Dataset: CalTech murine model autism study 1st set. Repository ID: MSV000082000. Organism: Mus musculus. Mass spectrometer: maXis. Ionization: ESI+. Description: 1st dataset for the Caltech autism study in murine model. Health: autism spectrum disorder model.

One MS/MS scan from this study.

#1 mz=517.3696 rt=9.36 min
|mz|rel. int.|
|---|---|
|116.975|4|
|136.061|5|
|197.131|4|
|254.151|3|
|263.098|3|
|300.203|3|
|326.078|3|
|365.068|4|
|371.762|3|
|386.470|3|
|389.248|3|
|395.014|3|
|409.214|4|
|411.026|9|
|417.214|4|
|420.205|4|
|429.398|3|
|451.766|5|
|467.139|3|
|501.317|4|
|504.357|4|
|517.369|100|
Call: Ion formula probably C26H54NaO8+. Another ion of the same compound would help confirm this.
